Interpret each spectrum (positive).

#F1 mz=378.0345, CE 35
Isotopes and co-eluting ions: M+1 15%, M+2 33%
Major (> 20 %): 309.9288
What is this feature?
Likely inorganic or metal-containing ion. This scan alone may not settle the call. Eluted at 764 s.

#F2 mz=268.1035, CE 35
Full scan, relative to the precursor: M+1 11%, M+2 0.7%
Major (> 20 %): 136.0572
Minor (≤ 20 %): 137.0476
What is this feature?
Composition C10H14N5O4+; not identified further. This scan alone may not settle the call. Much of the strong signal is not assigned to this ion. Eluted at 747 s.

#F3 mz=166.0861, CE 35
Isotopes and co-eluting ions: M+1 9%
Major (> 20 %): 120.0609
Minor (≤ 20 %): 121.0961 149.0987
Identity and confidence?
Composition C9H12NO2+; not identified further. This scan alone may not settle the call. Much of the strong signal is not assigned to this ion. Eluted at 878 s.

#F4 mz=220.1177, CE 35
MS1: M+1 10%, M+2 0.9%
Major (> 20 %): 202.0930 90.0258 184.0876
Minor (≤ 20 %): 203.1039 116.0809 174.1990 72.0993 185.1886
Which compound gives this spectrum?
Composition C9H18NO5+; not identified further. This scan alone may not settle the call. Much of the strong signal is not assigned to this ion. Eluted at 907 s.

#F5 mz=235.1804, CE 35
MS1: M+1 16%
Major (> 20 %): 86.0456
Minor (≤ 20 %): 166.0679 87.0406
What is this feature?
Tentative composition C14H23N2O+. Much of the strong signal is not assigned to this ion. Eluted at 923 s.

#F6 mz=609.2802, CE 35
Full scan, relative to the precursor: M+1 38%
Major (> 20 %): 449.2480 398.2656 448.2246 397.2778 578.1784
Minor (≤ 20 %): 195.0985 [C6H15N2O5+] 437.1478 366.2421 [C24H32NO2+] 369.2874 365.1735 436.1963 [C22H30NO8+] 368.1757 236.1640 [C14H22NO2+] 435.3929 196.1999 237.2118 593.2592 592.2511
Best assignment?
Tentatively Reserpine, COC(=O)C1C2CC3c4[nH]c5cc(OC)ccc5c4CCN3CC2CC(OC(=O)c2cc(OC)c(OC)c(OC)c2)C1OC (C33H40N2O9, [M+H]+). This scan alone may not settle the call. Eluted at 783 s.
Possible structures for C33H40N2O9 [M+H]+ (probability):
Reserpine, COC(=O)C1C2CC3c4[nH]c5cc(OC)ccc5c4CCN3CC2CC(OC(=O)c2cc(OC)c(OC)c(OC)c2)C1OC (0.52)
Methoserpidine, COC(=O)C1C2CC3c4[nH]c5ccc(OC)cc5c4CCN3CC2CC(OC(=O)c2cc(OC)c(OC)c(OC)c2)C1OC (0.14)
COC(=O)C1=C(OC)C(OC(=O)c2cc(OC)c(OC)c(OC)c2)CC2CN3CCC4c5ccc(OC)cc5NC4C3CC12 (0.03)
other (0.31)

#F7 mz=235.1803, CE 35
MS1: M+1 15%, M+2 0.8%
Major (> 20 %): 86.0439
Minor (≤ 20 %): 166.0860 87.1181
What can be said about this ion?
Tentative composition C14H23N2O+. Much of the strong signal is not assigned to this ion. Eluted at 801 s.

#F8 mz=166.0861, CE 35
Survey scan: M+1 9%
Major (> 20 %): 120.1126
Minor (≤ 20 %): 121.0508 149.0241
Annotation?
Composition C9H12NO2+; not identified further. This scan alone may not settle the call. Much of the strong signal is not assigned to this ion. Eluted at 878 s.

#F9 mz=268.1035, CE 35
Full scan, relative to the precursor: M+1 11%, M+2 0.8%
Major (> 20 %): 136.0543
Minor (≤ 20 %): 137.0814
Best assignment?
Composition C10H14N5O4+; not identified further. This scan alone may not settle the call. Much of the strong signal is not assigned to this ion. Eluted at 749 s.

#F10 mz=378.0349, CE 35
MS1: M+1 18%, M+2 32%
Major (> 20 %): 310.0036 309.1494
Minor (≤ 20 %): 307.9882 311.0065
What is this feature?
Likely inorganic or metal-containing ion. This scan alone may not settle the call. Eluted at 931 s.

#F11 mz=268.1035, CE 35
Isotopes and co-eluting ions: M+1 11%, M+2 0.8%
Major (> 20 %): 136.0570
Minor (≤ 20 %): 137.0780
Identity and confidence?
Composition C10H14N5O4+; not identified further. This scan alone may not settle the call. Much of the strong signal is not assigned to this ion. Eluted at 748 s.

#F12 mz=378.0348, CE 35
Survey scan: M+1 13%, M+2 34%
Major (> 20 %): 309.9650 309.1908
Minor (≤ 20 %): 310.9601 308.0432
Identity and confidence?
Likely inorganic or metal-containing ion. This scan alone may not settle the call. Eluted at 844 s.

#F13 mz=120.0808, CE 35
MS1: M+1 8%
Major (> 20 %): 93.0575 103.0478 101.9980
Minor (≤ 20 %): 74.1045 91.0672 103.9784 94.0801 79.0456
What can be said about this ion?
Tentative composition C8H10N+. May be an in-source fragment. Much of the strong signal is not assigned to this ion. Eluted at 880 s.

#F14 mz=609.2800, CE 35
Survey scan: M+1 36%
Major (> 20 %): 398.2289 449.2082 448.2535 397.2411 578.3328
Minor (≤ 20 %): 195.1251 437.1486 366.2730 436.1620 [C21H26NO9+] 236.2101 369.2842 365.1617 [C19H25O7+] 368.2219 [C23H30NO3+] 196.1949 237.2328 577.1852 592.2841 435.2686
What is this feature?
Tentatively Reserpine, COC(=O)C1C2CC3c4[nH]c5cc(OC)ccc5c4CCN3CC2CC(OC(=O)c2cc(OC)c(OC)c(OC)c2)C1OC (C33H40N2O9, [M+H]+). This scan alone may not settle the call. Eluted at 842 s.
Possible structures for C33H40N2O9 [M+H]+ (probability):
Reserpine, COC(=O)C1C2CC3c4[nH]c5cc(OC)ccc5c4CCN3CC2CC(OC(=O)c2cc(OC)c(OC)c(OC)c2)C1OC (0.56)
Methoserpidine, COC(=O)C1C2CC3c4[nH]c5ccc(OC)cc5c4CCN3CC2CC(OC(=O)c2cc(OC)c(OC)c(OC)c2)C1OC (0.13)
other (0.31)

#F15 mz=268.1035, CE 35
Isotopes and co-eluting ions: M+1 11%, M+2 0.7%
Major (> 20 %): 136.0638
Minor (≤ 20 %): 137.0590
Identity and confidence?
Likely Adenosine, Nc1ncnc2c1ncn2C1OC(CO)C(O)C1O (C10H13N5O4, [M+H]+). Eluted at 747 s.
Possible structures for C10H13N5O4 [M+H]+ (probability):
Adenosine, Nc1ncnc2c1ncn2C1OC(CO)C(O)C1O (0.80)
other (0.20)

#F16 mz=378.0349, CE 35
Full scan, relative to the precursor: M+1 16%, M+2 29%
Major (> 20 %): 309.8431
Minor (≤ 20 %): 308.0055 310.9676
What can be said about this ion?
Likely inorganic or metal-containing ion. This scan alone may not settle the call. Eluted at 918 s.

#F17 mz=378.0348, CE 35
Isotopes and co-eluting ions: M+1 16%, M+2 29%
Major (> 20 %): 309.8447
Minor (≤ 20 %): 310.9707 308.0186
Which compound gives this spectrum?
Likely inorganic or metal-containing ion. This scan alone may not settle the call. Eluted at 900 s.

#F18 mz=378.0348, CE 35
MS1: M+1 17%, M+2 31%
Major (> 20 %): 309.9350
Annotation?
Likely inorganic or metal-containing ion. This scan alone may not settle the call. Eluted at 768 s.

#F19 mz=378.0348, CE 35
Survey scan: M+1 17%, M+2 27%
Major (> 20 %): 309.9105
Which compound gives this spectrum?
Likely inorganic or metal-containing ion. This scan alone may not settle the call. Eluted at 762 s.

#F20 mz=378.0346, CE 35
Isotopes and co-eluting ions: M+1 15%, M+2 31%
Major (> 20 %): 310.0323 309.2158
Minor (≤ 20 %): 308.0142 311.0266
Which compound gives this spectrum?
Likely inorganic or metal-containing ion. This scan alone may not settle the call. Eluted at 791 s.

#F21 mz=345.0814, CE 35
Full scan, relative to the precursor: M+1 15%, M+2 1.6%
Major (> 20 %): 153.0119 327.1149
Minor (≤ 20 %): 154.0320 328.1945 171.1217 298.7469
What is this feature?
Tentative composition C14H17O10+. This scan alone may not settle the call. Much of the strong signal is not assigned to this ion. Eluted at 853 s.

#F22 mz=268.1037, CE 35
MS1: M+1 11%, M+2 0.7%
Major (> 20 %): 136.0625 [C5H6N5+]
Minor (≤ 20 %): 137.0550 [C3H9N2O4+]
Best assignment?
Tentative composition C10H14N5O4+. Eluted at 750 s.
Possible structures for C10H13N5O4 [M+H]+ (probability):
2-(hydroxymethyl)-5-(2-imino-1H-purin-9-yl)oxolane-3,4-diol, N=c1nc2c(c[nH]1)ncn2C1OC(CO)C(O)C1O (0.07)
2-(6-aminopurin-9-yl)oxane-3,4,5-triol, Nc1ncnc2c1ncn2C1OCC(O)C(O)C1O (0.03)
Nc1nncc2c1ncn2C1OC(CO)C(O)C1O (0.03)
other (0.87)

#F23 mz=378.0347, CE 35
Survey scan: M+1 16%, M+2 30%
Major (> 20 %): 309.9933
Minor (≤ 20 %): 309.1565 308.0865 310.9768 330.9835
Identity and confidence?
Likely inorganic or metal-containing ion. Eluted at 879 s.

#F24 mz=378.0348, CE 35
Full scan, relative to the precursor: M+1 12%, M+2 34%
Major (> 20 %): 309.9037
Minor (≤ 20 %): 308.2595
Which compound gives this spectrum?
Likely inorganic or metal-containing ion. This scan alone may not settle the call. Eluted at 746 s.

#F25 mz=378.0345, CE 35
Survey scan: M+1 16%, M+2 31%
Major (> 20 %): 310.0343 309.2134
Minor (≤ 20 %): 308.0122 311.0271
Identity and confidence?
Likely inorganic or metal-containing ion. This scan alone may not settle the call. Eluted at 816 s.

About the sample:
Listed for the study as a whole: Jatropha curcas, blank sample
Instrument: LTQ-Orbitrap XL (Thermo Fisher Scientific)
Sample metadata: isolate: KDRI2022_SE15_JC0001; dev stage: stage 1 (female flower-buds); organism: Jatropha curcas; tissue: fruit
Data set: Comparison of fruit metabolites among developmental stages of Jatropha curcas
